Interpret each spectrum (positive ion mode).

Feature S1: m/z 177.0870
above 30% of base peak: 102.055 [C4H8NO2+ (C2H5NO2 lost)] | 5-30%: 55.935 56.050 [C3H6N+] 103.059 128.951 131.081 [C5H11N2O2+ (CH2O2 lost)] 135.945 146.961 153.956 172.952 177.087 [C6H13N2O4+ (precursor)] | below 5%: 72.081 [C4H10N+] 88.021 88.968 90.948 125.961 130.068 158.961 159.076 [C6H11N2O3+ (H2O lost)]
Which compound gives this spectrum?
[M+H]+ of C6H12N2O4; best candidate, uncertain: Ethylenediaminediacetic acid, O=C(O)CNCCNCC(=O)O. Class: Carboxylic acids and derivatives. Retention 0.6 min.
Structure candidates for C6H12N2O4 [M+H]+, most likely first: Ethylenediaminediacetic acid, O=C(O)CNCCNCC(=O)O, p=0.68; 2-amino-4-(2-aminoacetyl)oxybutanoic acid, NCC(=O)OCCC(N)C(=O)O, p=0.05; none of these, p=0.27

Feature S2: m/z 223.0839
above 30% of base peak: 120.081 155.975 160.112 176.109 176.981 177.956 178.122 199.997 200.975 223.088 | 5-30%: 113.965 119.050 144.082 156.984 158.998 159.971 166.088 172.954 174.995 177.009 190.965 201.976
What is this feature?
Low-mass fragments fit 144.082 C10H10N+, 120.081 C8H10N+. Retention 0.6 min.

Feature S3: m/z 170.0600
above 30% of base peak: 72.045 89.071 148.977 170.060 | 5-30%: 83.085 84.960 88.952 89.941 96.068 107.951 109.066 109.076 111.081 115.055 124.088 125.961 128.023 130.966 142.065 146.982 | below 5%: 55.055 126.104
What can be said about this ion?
Best ion formula, uncertain: C11H8NO+. Some main peaks are unassigned, so the spectrum may be mixed. Retention 0.7 min.

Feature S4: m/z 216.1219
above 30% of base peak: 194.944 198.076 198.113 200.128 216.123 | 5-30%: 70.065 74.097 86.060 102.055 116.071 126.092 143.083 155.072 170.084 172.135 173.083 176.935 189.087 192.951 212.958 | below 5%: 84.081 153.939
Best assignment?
Best ion formula, uncertain: C10H18NO4+. The call may need more than this one scan. Retention 0.6 min.

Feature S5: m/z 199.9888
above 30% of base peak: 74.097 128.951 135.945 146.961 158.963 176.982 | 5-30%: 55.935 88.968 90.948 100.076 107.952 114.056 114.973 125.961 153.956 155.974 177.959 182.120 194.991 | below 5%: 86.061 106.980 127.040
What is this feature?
Likely inorganic or metal-containing ion. Retention 0.6 min.

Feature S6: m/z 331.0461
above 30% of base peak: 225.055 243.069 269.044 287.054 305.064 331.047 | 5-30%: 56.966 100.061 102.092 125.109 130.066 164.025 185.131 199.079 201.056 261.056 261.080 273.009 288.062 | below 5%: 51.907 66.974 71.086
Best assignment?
Likely calcium adduct ion: CaC15H15O6+. A better scan would help confirm this. Retention 0.7 min.

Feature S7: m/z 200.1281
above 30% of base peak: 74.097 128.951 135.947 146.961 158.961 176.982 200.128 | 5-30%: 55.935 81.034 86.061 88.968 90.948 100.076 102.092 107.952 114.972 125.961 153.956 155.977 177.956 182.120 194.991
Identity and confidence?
Best ion formula, uncertain: C10H18NO3+. Another ion of the same compound would help confirm this. Some main peaks are unassigned, so the spectrum may be mixed. Retention 0.6 min.

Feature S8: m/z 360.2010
above 30% of base peak: 102.091 [C5H12NO+] 360.201 [C17H30NO7+ (precursor)] | 5-30%: 81.071 [C6H9+] 103.095 123.118 124.121 260.115 261.057 | below 5%: 51.990
Best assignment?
Best ion formula, uncertain: C17H30NO7+. A better scan would help confirm this. Retention 0.6 min.

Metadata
Species: Homo sapiens
MS platform: Q Exactive
Preparation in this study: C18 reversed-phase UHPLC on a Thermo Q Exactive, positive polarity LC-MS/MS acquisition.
Material: blood plasma
Method: C18 RP-UHPLC, positive mode, Q Exactive
Title: ONR HumanStudy
